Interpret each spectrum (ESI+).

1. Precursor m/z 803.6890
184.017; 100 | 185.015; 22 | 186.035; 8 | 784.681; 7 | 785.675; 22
Ion formula probably C46H94N2O6P+. What was isolated is the M+2 isotope of that ion. RT = 23.7 min

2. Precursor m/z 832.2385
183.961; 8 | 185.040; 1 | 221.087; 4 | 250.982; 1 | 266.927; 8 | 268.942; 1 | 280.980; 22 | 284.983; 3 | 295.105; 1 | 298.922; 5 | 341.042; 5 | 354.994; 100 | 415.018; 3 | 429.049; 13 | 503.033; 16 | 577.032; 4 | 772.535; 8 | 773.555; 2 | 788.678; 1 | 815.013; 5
Reads as siloxane background ion. This scan alone may not settle the call. RT = 23.5 min

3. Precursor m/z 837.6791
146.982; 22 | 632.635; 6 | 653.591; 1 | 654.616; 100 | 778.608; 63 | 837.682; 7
Probably SM 42:1;O2, C47H95N2O6P, as [M+Na]+. RT = 23.5 min.
Annotated peaks: 837.682 C47H95N2NaO6P+ (precursor); 778.608 C44H86NNaO6P+ (loss of C3H9N); 632.635 C42H82NO2+; 146.982 C2H5NaO4P+

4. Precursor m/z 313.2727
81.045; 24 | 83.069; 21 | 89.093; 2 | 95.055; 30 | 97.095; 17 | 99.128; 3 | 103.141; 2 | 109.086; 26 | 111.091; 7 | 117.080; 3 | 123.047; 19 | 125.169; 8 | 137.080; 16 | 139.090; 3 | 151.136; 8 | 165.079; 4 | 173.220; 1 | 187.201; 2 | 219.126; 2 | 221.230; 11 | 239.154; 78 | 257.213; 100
Ion formula probably C19H37O3+. This scan alone may not settle the call. Some main peaks are unassigned, so the spectrum may be mixed. RT = 23.2 min

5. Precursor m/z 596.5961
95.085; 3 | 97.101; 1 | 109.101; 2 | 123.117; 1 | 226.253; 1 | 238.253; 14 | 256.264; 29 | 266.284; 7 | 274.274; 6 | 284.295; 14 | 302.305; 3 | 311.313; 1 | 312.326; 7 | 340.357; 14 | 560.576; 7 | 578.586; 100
Probably Cer 38:0;O2, C38H77NO3, as [M+H]+. RT = 23.8 min.
Annotated peaks: 578.586 C38H76NO2+ (loss of H2O); 560.576 C38H74NO+ (loss of 2 H2O); 340.357 C22H46NO+; 312.326 C20H42NO+; 284.295 C18H38NO+; 274.274 C16H36NO2+; 266.284 C18H36N+; 256.264 C16H34NO+; 238.253 C16H32N+

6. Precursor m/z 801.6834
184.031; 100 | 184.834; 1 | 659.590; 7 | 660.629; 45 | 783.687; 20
Ion C46H94N2O6P+, likely [M+H]+ of C46H93N2O6P; structure open. RT = 23.5 min.
Annotated peaks: 660.629 C43H82NO3+

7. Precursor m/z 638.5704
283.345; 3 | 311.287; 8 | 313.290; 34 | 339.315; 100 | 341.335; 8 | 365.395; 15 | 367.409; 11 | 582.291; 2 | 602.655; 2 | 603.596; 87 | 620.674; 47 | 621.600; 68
The ion is C39H76NO5+. This scan alone may not settle the call. Some main peaks are unassigned, so the spectrum may be mixed. RT = 23.4 min

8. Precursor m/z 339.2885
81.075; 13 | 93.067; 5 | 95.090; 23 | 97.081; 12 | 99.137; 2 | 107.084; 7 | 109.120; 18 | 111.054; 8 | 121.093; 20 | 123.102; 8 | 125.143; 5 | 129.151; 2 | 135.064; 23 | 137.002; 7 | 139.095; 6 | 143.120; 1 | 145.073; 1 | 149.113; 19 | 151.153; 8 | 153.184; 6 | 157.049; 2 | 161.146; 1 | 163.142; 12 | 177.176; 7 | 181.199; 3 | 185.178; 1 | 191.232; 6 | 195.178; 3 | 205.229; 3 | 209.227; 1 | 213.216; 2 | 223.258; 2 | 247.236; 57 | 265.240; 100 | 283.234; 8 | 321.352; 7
The ion is C21H39O3+. This scan alone may not settle the call. Some main peaks are unassigned, so the spectrum may be mixed. RT = 23.3 min

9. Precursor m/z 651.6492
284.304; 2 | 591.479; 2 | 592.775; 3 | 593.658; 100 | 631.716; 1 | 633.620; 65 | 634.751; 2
Reads as inorganic or metal-containing ion. RT = 23.8 min

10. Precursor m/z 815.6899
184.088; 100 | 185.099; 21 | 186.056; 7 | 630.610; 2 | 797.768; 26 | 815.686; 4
A weak lead: SM 42:2;O2, C47H93N2O6P, [M+H]+. What was isolated is the M+2 isotope of that ion. RT = 23.4 min

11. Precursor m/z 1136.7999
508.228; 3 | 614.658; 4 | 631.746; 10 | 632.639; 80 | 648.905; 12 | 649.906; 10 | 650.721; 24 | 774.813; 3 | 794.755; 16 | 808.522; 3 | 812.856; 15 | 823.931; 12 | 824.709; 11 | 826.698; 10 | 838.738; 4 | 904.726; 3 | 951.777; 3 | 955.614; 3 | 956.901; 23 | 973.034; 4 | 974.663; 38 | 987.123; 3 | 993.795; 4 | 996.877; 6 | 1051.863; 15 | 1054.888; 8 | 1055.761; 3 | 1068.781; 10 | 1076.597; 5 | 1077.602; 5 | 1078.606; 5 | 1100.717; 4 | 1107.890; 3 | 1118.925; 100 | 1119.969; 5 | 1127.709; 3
Ion formula probably C60H114NO18+. RT = 23.8 min

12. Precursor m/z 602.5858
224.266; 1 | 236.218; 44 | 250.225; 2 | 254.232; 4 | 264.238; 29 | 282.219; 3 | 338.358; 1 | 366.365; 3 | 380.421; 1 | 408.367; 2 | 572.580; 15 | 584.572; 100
The ion is C40H76NO2+. This scan alone may not settle the call. RT = 23.4 min

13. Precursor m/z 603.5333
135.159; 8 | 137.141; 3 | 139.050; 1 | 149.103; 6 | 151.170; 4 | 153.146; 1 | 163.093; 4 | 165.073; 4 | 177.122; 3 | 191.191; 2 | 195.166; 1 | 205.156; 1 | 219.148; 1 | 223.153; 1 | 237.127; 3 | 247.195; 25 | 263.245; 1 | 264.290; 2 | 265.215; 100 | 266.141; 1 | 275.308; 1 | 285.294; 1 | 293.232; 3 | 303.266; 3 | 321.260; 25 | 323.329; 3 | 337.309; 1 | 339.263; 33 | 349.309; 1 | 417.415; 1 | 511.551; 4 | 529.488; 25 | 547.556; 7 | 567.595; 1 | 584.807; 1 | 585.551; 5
The ion is C39H71O4+. This scan alone may not settle the call. RT = 23.3 min

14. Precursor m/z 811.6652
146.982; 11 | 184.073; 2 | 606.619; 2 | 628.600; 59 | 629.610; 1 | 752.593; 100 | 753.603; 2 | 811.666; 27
Probably SM 40:0;O2, C45H93N2O6P, as [M+Na]+. RT = 23.6 min.
Annotated peaks: 811.666 C45H93N2NaO6P+ (precursor); 752.593 C42H84NNaO6P+ (loss of C3H9N); 146.982 C2H5NaO4P+

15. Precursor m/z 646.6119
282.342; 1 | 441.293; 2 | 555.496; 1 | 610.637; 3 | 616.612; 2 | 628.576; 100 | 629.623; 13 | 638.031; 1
Ion formula probably C42H80NO3+. Another ion of the same compound would help confirm this. RT = 23.6 min.
Annotated peaks: 628.576 C42H76O3+•

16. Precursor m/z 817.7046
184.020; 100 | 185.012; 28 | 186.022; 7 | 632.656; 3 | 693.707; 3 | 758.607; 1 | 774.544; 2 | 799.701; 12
Ion formula probably C47H96N2O6P+. What was isolated is the M+2 isotope of that ion. RT = 23.7 min

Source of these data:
Organism: Homo sapiens
MS platform: LTQ Orbitrap Velos
Method: positive ion mode lipidomics, LC-MS/MS
Treatment: Zika virus infection
Time: 48 h post infection
Strain: Huh7 cell line
Material: cultured cells (lipid extract)
Title: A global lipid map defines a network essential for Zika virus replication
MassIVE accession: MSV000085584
